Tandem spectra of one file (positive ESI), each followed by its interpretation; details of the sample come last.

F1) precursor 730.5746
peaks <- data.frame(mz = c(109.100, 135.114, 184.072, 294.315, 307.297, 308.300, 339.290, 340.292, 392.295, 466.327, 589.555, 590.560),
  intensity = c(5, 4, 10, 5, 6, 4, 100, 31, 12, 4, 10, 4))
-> Best ion formula, uncertain: C41H81NO7P+. Likely class: Glycerophospholipids. This scan alone may not settle the call. Retention 8.5 min.
Peak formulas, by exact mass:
  109.100 = C8H13+
  294.315 = C20H40N+
  339.290 = C21H39O3+
  392.295 = C27H38NO+
  466.327 = C23H49NO6P+
  589.555 = C39H73O3+

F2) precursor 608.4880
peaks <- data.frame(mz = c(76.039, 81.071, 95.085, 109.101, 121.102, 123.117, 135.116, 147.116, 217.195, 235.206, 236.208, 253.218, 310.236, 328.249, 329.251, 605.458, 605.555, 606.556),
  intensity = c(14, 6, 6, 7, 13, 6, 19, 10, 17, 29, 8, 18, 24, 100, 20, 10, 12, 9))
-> Best ion formula, uncertain: C36H66NO6+. Retention 9.3 min.
Peak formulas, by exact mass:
  95.085 = C7H11+
  109.101 = C8H13+
  121.102 = C9H13+
  123.117 = C9H15+
  135.116 = C10H15+
  147.116 = C11H15+
  217.195 = C16H25+
  235.206 = C16H27O+
  328.249 = C18H34NO4+

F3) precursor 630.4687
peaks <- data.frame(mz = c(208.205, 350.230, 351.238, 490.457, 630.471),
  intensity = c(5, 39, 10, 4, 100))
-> Best ion formula, uncertain: C36H65NNaO6+. This ion alone may not settle the call. Retention 9.3 min.
Peak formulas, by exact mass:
  208.205 = C14H26N+
  350.230 = C18H33NNaO4+
  630.471 = C36H65NNaO6+ (precursor)

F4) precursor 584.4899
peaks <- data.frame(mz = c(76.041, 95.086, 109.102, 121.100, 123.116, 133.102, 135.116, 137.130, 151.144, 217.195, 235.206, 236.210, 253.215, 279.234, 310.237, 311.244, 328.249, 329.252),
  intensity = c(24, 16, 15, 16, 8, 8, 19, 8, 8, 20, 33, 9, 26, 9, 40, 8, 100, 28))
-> Best ion formula, uncertain: C34H66NO6+. Retention 9.6 min.
Peak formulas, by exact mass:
  95.086 = C7H11+
  109.102 = C8H13+
  121.100 = C9H13+
  123.116 = C9H15+
  133.102 = C10H13+
  217.195 = C16H25+
  235.206 = C16H27O+
  253.215 = C16H29O2+
  310.237 = C18H32NO3+
  328.249 = C18H34NO4+

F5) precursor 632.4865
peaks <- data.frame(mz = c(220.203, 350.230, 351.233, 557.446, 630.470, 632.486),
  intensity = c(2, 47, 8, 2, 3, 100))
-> Best ion formula, uncertain: C36H67NNaO6+. Retention 9.7 min.
Peak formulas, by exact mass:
  220.203 = C13H27NNa+
  350.230 = C18H33NNaO4+
  632.486 = C36H67NNaO6+ (precursor)

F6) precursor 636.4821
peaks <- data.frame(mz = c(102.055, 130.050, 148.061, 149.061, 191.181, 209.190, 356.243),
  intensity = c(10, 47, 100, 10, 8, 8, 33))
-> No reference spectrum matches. Formula: undetermined. By mass alone: 130.050 C5H8NO3+, 102.055 C4H8NO2+. Retention 10.0 min.

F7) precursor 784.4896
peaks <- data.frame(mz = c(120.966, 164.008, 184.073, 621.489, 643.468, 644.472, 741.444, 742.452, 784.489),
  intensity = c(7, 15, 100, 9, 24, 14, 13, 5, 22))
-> Best ion formula, uncertain: C43H72NNaO8P+. Likely class: Glycerophospholipids. Retention 10.0 min.
Peak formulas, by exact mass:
  164.008 = C2H8NNaO4P+
  621.489 = C41H65O4+
  643.468 = C41H64NaO4+
  741.444 = C41H67NaO8P+ (loss of C2H5N)
  784.489 = C43H72NNaO8P+ (precursor)

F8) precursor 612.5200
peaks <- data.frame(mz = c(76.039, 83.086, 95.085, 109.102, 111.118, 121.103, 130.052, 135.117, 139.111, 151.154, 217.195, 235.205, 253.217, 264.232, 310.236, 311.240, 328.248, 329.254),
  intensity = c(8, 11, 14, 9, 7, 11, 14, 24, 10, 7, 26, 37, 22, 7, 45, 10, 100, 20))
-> Best ion formula, uncertain: C36H70NO6+. Retention 10.1 min.
Peak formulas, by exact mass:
  83.086 = C6H11+
  95.085 = C7H11+
  109.102 = C8H13+
  135.117 = C10H15+
  139.111 = C9H15O+
  217.195 = C16H25+
  235.205 = C16H27O+
  253.217 = C16H29O2+
  264.232 = C17H30NO+
  328.248 = C18H34NO4+

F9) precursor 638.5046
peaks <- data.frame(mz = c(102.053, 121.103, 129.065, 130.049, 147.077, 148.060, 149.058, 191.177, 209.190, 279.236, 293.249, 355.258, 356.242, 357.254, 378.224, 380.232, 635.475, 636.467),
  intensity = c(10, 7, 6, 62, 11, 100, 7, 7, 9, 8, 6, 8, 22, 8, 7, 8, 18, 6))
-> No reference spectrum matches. Formula: undetermined. By mass alone: 130.049 C5H8NO3+, 129.065 C5H9N2O2+. Retention 10.2 min.

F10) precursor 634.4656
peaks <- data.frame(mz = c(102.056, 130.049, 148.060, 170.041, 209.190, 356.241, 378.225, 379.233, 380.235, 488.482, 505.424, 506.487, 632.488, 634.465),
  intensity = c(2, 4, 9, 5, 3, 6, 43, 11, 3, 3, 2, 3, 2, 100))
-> Best ion formula, uncertain: C35H65NNaO7+. This ion alone may not settle the call. Retention 10.3 min.
Peak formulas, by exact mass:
  130.049 = C5H8NO3+
  148.060 = C5H10NO4+
  209.190 = C14H25O+
  378.225 = C19H33NNaO5+
  634.465 = C35H65NNaO7+ (precursor)

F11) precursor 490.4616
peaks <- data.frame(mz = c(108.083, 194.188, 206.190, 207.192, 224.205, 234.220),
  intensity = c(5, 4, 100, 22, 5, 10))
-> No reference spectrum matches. Candidate ion formulas, none certain: C32H60NO2+ 0.53. Retention 10.6 min.

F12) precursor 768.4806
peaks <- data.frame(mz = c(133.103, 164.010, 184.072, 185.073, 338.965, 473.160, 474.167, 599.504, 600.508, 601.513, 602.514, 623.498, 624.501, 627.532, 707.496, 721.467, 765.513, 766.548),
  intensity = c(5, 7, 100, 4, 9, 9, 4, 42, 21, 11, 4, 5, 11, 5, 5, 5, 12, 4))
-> Best ion formula, uncertain: C41H71NO10P+. Retention 10.9 min.
Peak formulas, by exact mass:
  164.010 = C4H7NO4P+
  184.072 = C5H15NO4P+
  599.504 = C39H67O4+

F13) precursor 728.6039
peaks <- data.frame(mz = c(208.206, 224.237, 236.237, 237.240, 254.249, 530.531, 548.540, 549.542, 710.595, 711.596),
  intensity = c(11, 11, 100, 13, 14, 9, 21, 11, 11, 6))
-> Likely the lipid HexCer 36:1;O2 (C42H81NO8, [M+H]+). Retention 11.0 min.
Peak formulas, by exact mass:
  208.206 = C14H26N+
  224.237 = C15H30N+
  236.237 = C16H30N+
  254.249 = C16H32NO+
  530.531 = C36H68NO+
  548.540 = C36H70NO2+
  710.595 = C42H80NO7+ (loss of H2O)

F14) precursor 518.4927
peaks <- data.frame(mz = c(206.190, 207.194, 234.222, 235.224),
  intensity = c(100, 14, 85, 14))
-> Ion C34H64NO2+, likely [M+H-H2O]+ of C34H65NO3; structure open. Retention 11.1 min.
Peak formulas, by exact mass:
  206.190 = C14H24N+
  234.222 = C16H28N+

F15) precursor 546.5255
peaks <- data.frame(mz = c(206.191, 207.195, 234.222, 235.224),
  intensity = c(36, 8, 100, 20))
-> Tentatively the lipid Cer 36:2;O2 (C36H69NO3, [M+H-H2O]+). Retention 11.8 min.
Peak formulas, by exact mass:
  206.191 = C14H24N+
  234.222 = C16H28N+

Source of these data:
Source given for the study: food metagenome
Mass spectrometer: maXis
Method: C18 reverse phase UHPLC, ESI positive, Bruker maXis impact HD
Material: Cricket
Extract: ethanol-water (19:1)
Setting: solid material, frozen
Study: GFOP - Food - Beverage - Data set 1
Accession: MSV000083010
